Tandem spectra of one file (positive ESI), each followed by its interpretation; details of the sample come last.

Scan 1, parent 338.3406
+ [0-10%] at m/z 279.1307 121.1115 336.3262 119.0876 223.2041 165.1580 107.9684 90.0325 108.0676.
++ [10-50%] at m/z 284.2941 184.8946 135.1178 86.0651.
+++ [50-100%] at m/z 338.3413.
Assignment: Ion formula probably C22H44NO+. tR 10.0 min.

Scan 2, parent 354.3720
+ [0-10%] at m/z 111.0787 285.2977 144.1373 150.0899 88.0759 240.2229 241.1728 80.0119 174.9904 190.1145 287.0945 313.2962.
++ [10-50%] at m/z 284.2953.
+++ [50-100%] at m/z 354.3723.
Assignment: The ion is C23H48NO+. This scan alone may not settle the call. tR 9.8 min.

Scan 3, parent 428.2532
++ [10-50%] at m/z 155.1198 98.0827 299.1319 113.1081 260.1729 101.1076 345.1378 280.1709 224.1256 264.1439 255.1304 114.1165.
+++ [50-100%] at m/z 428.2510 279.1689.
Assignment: [M+H]+ of C24H33N3O4; best candidate, uncertain: Ranolazine, COc1ccccc1OCC(O)CN1CCN(CC(=O)Nc2c(C)cccc2C)CC1. tR 4.0 min.

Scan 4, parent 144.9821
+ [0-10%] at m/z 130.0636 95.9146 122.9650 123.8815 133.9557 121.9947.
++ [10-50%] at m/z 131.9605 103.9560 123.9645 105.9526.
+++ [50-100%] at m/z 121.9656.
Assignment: Likely inorganic or metal-containing ion. Confidence 0.80. tR 8.5 min.

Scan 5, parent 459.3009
++ [10-50%] at m/z 348.1753 95.0509 215.0764 184.8886 292.1210 [C16H21O3P+•] 124.0875 242.8460 139.0443 168.0009 209.8549 349.1930 [C20H30O3P+ (loss of C8H14)].
+++ [50-100%] at m/z 347.1770 [C20H28O3P+ (loss of C8H16)] 235.0502 [C12H12O3P+] 291.1140 [C16H20O3P+ (loss of C12H24)].
Assignment: Ion formula probably C28H44O3P+. Class: Benzene and substituted derivatives. Confidence 0.68. tR 9.4 min.

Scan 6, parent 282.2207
+ [0-10%] at m/z 136.0994 201.0744 106.0636 208.8825 100.9336 253.2526 117.0699 226.8962 115.0547.
++ [10-50%] at m/z 211.1360 [C15H17N+•] 210.1285 [C15H16N+ (loss of C5H12)] 135.0976.
+++ [50-100%] at m/z 134.0970 [C9H12N+ (loss of C11H16)] 282.2219 [precursor].
Assignment: [M+H]+ of C20H27N; a weak lead is DBDPA, CC(C)(C)c1ccc(Nc2ccc(C(C)(C)C)cc2)cc1 or something close to it. This scan alone may not settle the call. Confidence 0.54. tR 8.4 min.
Structure candidates for C20H27N [M+H]+, most likely first: 35% DBDPA, CC(C)(C)c1ccc(Nc2ccc(C(C)(C)C)cc2)cc1; 16% N-phenyl-4-(2,4,4-trimethylpentan-2-yl)aniline, CC(C)(C)CC(C)(C)c1ccc(Nc2ccccc2)cc1; 49% something else

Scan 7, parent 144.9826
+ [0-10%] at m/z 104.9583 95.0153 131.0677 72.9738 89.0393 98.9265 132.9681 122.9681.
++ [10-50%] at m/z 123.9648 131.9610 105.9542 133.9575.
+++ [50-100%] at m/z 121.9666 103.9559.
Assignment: Likely inorganic or metal-containing ion. Confidence 0.80. tR 10.0 min.

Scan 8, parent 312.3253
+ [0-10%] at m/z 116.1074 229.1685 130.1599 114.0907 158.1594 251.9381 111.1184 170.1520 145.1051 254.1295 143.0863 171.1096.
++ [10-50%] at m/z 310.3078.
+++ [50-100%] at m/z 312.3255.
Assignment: Ion formula probably C20H42NO+. tR 9.2 min.

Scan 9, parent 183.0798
+ [0-10%] at m/z 84.9608 104.9858 152.0599 78.0398 96.0529 144.0295 97.9633 132.9726 137.0146 181.0614 77.0375 [C6H5+ (loss of C7H6O)].
++ [10-50%] at m/z 106.0344 183.0827.
+++ [50-100%] at m/z 105.0329 [C7H5O+ (loss of C6H6)].
Assignment: [M+H]+ of C13H10O; best candidate, uncertain: Benzophenone, O=C(c1ccccc1)c1ccccc1. Confidence 0.58. tR 5.7 min.
Structure candidates for C13H10O [M+H]+, most likely first: 58% Benzophenone, O=C(c1ccccc1)c1ccccc1; 4% Carlina oxide, C(#Cc1ccco1)Cc1ccccc1; 3% 2-(3-phenylpropa-1,2-dienyl)furan, C(=Cc1ccccc1)=Cc1ccco1; 35% something else

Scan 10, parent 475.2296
+ [0-10%] at m/z 234.9861 473.3482 402.8647 334.0697 150.9386 224.9062 167.0541 [C5H11O6+] 251.1154 400.3589 215.0589.
++ [10-50%] at m/z 250.1155 142.0609 249.1629 [C19H21+].
+++ [50-100%] at m/z 249.1092 [C12H18NaO4+].
Assignment: Ion formula probably C24H36NaO8+. Confidence 0.82. tR 5.8 min.

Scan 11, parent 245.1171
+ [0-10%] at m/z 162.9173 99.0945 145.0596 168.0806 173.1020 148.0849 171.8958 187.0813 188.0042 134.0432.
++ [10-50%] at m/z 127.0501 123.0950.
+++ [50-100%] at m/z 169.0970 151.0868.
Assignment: Ion formula probably C15H17O3+. Some main peaks are unassigned, so the spectrum may be mixed. tR 3.9 min.

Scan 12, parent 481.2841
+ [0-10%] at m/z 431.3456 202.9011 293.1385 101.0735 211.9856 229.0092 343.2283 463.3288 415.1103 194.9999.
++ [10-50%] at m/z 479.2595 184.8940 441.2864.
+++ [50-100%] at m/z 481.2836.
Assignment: Ion formula probably C28H43NaO3P+. Another ion of the same compound would help confirm this. tR 9.4 min.

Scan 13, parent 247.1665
+ [0-10%] at m/z 136.0877 [C7H10N3+ (loss of C5H9N3)] 107.0580 137.0704 189.1125 [C10H13N4+ (loss of C2H6N2)] 191.9691 179.0556 165.1140 [C8H13N4+ (loss of C4H6N2)] 135.9708 126.0884 201.1165.
++ [10-50%] at m/z 148.0866 [C8H10N3+ (loss of C4H9N3)] 149.0869 174.1000.
+++ [50-100%] at m/z 124.0868 [C6H10N3+ (loss of C6H9N3)].
Assignment: The ion is C12H19N6+. This scan alone may not settle the call. Confidence 0.94. tR 10.1 min.

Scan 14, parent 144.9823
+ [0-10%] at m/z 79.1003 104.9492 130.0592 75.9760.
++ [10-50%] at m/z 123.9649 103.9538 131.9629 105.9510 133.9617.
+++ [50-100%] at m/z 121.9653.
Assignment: Likely inorganic or metal-containing ion. Confidence 0.80. tR 9.5 min.

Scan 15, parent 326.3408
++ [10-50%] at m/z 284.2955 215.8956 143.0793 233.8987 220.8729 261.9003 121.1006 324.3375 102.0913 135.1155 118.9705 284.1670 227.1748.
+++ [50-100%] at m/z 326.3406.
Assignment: Ion formula probably C21H44NO+. This scan alone may not settle the call. tR 9.4 min.

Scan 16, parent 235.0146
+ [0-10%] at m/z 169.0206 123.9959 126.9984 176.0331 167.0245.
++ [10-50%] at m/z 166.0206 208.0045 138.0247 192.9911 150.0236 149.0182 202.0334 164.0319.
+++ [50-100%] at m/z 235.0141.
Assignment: The ion is C8H6F3N2OS+. tR 4.4 min.

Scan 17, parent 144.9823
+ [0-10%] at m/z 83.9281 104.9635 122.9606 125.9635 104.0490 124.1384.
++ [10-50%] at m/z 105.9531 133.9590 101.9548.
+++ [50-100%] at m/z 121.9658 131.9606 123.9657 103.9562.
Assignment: Likely inorganic or metal-containing ion. Confidence 0.80. tR 9.0 min.

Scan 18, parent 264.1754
+ [0-10%] at m/z 147.0031 185.1152 216.1504 122.0342 145.1099 87.0082 163.0137 164.9765 203.0312 197.8974.
++ [10-50%] at m/z 166.0723 264.1722 [precursor].
+++ [50-100%] at m/z 123.0240 [C7H4FO+ (loss of C9H19N)] 165.0706 [C10H10FO+ (loss of C6H13N)].
Assignment: Ion formula probably C16H23FNO+. Class: Organooxygen compounds. Confidence 0.89. tR 3.7 min.

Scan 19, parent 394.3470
+ [0-10%] at m/z 323.2591 [C23H33N+•] 322.2527 [C23H32N+ (*C(C)(C)c1ccc(Nc2ccc(C(C)(C)CC(C)(C)C)cc2)cc1)] 135.0997 324.2640.
++ [10-50%] at m/z 134.0969 [C9H12N+].
+++ [50-100%] at m/z 394.3477 [precursor].
Assignment: [M+H]+ of C28H43N, probably DODPA, CC(C)(C)CC(C)(C)c1ccc(Nc2ccc(C(C)(C)CC(C)(C)C)cc2)cc1. Class: Benzene and substituted derivatives. Confidence 0.71. tR 10.0 min.
Structure candidates for C28H43N [M+H]+, most likely first: 71% DODPA, CC(C)(C)CC(C)(C)c1ccc(Nc2ccc(C(C)(C)CC(C)(C)C)cc2)cc1; 12% CCCCCC(C)(C)c1ccc(Nc2ccc(C(C)(C)CCCCC)cc2)cc1; 4% CCC(C)(C)C(C)(C)c1ccc(Nc2ccc(C(C)(C)C(C)(C)CC)cc2)cc1; 13% something else

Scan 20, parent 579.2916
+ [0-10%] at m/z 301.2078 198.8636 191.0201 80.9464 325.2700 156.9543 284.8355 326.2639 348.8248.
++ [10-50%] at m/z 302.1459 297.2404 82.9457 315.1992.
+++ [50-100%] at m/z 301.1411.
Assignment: Ion formula probably C32H44NaO8+. Confidence 0.59. tR 7.0 min.

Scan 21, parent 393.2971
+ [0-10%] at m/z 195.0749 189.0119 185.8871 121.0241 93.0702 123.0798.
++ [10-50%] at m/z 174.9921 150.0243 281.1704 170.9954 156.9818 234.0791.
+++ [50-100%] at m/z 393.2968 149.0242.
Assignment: Ion formula probably C22H42NaO4+. This spectrum alone may not be enough to confirm it. tR 9.3 min.

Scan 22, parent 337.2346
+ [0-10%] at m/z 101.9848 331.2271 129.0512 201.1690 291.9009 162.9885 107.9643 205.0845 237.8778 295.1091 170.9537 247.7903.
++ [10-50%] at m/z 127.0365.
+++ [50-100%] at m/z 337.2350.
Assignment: Ion formula probably C18H34NaO4+. tR 5.7 min.

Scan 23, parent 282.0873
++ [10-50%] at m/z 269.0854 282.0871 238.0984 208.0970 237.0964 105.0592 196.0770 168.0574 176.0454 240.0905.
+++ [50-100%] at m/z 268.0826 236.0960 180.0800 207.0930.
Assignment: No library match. No confident formula. Neutral losses: CO2 to 238.0984. tR 4.5 min.

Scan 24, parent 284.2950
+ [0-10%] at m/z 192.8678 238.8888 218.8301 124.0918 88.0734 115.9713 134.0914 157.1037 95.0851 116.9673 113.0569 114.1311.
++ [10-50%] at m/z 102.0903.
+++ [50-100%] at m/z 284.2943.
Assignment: Ion formula probably C18H38NO+. tR 8.7 min.

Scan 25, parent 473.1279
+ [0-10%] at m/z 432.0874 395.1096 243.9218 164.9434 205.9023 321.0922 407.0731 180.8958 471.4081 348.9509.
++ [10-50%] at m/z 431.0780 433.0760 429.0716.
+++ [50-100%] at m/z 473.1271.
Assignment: The ion is C27H23Cl2N4+. This scan alone may not settle the call. tR 6.1 min.

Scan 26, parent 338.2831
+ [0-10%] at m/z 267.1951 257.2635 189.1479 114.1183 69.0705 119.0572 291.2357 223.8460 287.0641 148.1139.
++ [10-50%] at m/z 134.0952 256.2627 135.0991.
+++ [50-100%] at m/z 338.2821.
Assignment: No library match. No confident formula. By mass alone: 69.0705 C5H9+. tR 9.2 min.

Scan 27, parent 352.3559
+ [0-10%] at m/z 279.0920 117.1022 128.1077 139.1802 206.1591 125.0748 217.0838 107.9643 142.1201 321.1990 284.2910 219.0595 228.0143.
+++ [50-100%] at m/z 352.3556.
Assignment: Ion formula probably C23H46NO+. This scan alone may not settle the call. tR 10.1 min.

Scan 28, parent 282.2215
+ [0-10%] at m/z 162.1316 92.0557 176.1467 224.1613 181.8033 107.0861 [C8H11+ (loss of C12H17N)] 107.0470 224.0690 157.1011 [C12H13+ (loss of C8H15N)] 146.0934 213.0054.
++ [10-50%] at m/z 91.0542 [C7H7+ (loss of C13H21N)] 164.1421 [C11H18N+ (loss of C9H10)].
+++ [50-100%] at m/z 282.2207 [precursor].
Assignment: [M+H]+ of C20H27N; best candidate, uncertain: Alverine, CCN(CCCc1ccccc1)CCCc1ccccc1. Confidence 0.58. tR 4.8 min.
Structure candidates for C20H27N [M+H]+, most likely first: 58% Alverine, CCN(CCCc1ccccc1)CCCc1ccccc1; 5% N-benzyl-7-phenylheptan-1-amine, c1ccc(CCCCCCCNCc2ccccc2)cc1; 37% something else

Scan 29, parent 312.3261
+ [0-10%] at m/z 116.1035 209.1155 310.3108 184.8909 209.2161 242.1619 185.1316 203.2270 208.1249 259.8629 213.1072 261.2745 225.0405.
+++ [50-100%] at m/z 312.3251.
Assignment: Ion formula probably C20H42NO+. This scan alone may not settle the call. tR 9.6 min.

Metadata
MS platform: maXis
Method: maXis, positive mode
Dose: 10nM
Run type: standard
Material: 137 standards mixture
Project: 137 Standards maXis No Background Positive
